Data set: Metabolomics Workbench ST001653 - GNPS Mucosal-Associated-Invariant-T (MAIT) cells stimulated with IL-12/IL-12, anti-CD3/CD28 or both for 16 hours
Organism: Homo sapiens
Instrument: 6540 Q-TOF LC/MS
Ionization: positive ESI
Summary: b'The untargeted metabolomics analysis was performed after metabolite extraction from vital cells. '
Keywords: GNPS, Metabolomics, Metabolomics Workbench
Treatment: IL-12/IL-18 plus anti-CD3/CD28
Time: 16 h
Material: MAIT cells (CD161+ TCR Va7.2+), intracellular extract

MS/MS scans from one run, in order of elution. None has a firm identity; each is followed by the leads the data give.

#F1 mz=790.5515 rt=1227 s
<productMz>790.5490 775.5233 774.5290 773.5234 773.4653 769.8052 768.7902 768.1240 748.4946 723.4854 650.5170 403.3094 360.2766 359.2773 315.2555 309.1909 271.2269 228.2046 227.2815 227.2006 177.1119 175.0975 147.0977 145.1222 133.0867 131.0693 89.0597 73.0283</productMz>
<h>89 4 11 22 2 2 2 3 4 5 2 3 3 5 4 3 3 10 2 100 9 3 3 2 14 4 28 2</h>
<annotation>"C38H80NO15+ precursor" "" "" "C38H77O15+ (NH3 lost)" "" "" "" "" "" "C37H71O13+ (CH9NO2 lost)" "" "" "" "C20H39O5+" "" "" "" "" "" "C14H27O2+" "C8H17O4+" "" "" "" "C6H13O3+" "" "C4H9O2+" ""</annotation>
-> Likely CCCCCCCCCCCC(=O)OCCOCCOCCOCCOCCOCCOCCOCCOCCOCCOCCOCCOCCO or a close isomer (C38H76O15, [M+NH4]+). Likely class: Fatty Acyls.
Structure candidates for C38H76O15 [M+NH4]+, most likely first: CCCCCCCCCCCC(=O)OCCOCCOCCOCCOCCOCCOCCOCCOCCOCCOCCOCCOCCO, p=0.71 | not listed, p=0.29

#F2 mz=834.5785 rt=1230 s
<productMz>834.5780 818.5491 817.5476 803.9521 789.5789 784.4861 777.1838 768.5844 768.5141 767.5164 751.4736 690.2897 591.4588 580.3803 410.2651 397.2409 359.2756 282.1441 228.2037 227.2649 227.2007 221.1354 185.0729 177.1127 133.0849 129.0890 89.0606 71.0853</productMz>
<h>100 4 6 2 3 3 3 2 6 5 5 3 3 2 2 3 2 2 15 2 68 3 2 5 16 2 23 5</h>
<annotation>"C40H84NO16+ precursor" "C39H80NO16+ (CH4 lost)" "C40H81O16+ (NH3 lost)" "" "" "" "" "" "C38H74NO14+ (C2H10O2 lost)" "C39H75O14+ (CH9NO2 lost)" "" "" "" "" "" "C18H37O9+" "" "" "" "" "C14H27O2+" "" "" "C8H17O4+" "C6H13O3+" "" "C4H9O2+" "C5H11+"</annotation>
-> Likely CCCCCCCCCCCC(=O)OCCOCCOCCOCCOCCOCCOCCOCCOCCOCCOCCOCCOCCOCCO or a close isomer (C40H80O16, [M+NH4]+). Likely class: Fatty Acyls.
Structure candidates for C40H80O16 [M+NH4]+, most likely first: CCCCCCCCCCCC(=O)OCCOCCOCCOCCOCCOCCOCCOCCOCCOCCOCCOCCOCCOCCO, p=0.72 | not listed, p=0.28

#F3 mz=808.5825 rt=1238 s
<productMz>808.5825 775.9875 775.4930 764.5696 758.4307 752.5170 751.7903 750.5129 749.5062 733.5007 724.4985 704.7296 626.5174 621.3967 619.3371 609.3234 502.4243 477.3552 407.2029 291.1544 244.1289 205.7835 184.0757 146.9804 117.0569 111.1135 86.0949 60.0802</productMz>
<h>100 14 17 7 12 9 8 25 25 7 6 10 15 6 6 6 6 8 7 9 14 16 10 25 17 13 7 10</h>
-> Best ion formula, uncertain: C44H84NNaO8P+.

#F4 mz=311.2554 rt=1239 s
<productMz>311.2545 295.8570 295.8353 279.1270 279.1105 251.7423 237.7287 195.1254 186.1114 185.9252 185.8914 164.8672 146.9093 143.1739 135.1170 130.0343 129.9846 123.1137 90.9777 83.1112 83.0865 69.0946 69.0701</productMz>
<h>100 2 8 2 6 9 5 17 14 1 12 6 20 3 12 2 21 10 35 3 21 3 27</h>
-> By mass alone: 69.0701 C5H9+.

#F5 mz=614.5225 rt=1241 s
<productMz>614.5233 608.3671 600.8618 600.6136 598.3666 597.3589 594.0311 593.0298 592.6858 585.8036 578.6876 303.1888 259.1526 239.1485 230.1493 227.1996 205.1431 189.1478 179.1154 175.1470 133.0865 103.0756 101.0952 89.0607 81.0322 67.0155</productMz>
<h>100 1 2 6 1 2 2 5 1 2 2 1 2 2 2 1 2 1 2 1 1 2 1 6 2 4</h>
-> By mass alone: 133.0865 C6H13O3+, 103.0756 C5H11O2+.

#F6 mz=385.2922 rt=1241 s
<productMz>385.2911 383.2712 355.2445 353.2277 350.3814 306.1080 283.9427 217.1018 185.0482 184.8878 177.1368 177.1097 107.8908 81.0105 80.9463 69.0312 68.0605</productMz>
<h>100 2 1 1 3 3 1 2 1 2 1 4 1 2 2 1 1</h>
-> Best ion formula, uncertain: C20H42NaO5+. This ion alone may not settle the call.

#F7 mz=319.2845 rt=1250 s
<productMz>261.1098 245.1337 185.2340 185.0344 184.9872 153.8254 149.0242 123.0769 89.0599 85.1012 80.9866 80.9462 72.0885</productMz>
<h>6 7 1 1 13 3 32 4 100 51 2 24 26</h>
<annotation>"" "" "" "" "" "" "" "" "" "C6H13+" "" "" ""</annotation>
-> Best ion formula, uncertain: C18H39O4+. Likely class: Organooxygen compounds.
Structure candidates for C18H38O4 [M+H]+, most likely first: Triethylene Glycol Monododecyl Ether, CCCCCCCCCCCCOCCOCCOCCO, p=0.30 | not listed, p=0.70

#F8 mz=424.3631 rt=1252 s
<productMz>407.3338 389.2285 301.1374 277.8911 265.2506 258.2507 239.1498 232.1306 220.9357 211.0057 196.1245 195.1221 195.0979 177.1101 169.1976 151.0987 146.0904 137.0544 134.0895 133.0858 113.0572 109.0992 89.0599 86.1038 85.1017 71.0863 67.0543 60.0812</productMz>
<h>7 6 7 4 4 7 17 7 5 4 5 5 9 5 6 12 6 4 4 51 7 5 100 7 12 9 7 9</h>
<annotation>"" "" "" "" "" "" "C10H23O6+ (C12H27N lost)" "" "" "" "" "C8H19O5+" "" "" "" "C9H13NO+•" "" "" "" "" "" "" "" "" "C6H13+" "C5H11+" "C5H7+" ""</annotation>
-> Likely Laureth-5, CCCCCCCCCCCCOCCOCCOCCOCCOCCO or a close isomer (C22H46O6, [M+NH4]+).
Structure candidates for C22H46O6 [M+NH4]+, most likely first: Laureth-5, CCCCCCCCCCCCOCCOCCOCCOCCOCCO, p=0.43 | CCCCCCCOCCOCCOCCOCCOCCOCCCCC, p=0.10 | CCCCCCC(C)CCCCOCCOCCOCCOCCOCCO, p=0.03 | not listed, p=0.44
